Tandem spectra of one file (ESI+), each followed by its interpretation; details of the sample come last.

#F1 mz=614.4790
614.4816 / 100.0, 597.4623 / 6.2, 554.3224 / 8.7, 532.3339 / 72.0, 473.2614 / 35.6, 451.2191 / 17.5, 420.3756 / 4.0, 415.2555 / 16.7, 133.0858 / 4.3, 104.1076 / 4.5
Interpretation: Tentative composition C31H68NO10+. This scan alone may not settle the call. Retention 120 s.

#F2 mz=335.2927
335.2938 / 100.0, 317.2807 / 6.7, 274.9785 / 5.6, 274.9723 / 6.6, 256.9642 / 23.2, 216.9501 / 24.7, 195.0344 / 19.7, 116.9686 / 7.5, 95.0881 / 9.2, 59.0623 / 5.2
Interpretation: Tentative composition C22H39O2+. Retention 130 s.

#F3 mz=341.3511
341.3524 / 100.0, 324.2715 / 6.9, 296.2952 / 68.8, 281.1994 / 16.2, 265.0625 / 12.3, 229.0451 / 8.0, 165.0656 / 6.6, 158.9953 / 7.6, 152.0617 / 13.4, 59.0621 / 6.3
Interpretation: Tentative composition C21H45N2O+. Class: Fatty Acyls. Retention 130 s.
Annotated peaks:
m/z 296.2952 C19H38NO+ loss of C2H7N
m/z 341.3524 C21H45N2O+ (precursor)
Chance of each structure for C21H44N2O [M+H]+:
0.40 N-[3-(dimethylamino)propyl]hexadecanamide, CCCCCCCCCCCCCCCC(=O)NCCCN(C)C
0.60 not listed

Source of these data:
Organism or sample type: Mus musculus
Sample metadata: genotype: db/db diabetic; method: positive ion mode; material: Sciatic Nerve; health: diabetic
Study: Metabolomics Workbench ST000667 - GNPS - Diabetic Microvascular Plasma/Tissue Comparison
Keywords: Metabolomics Workbench, ST000667, MS analysis
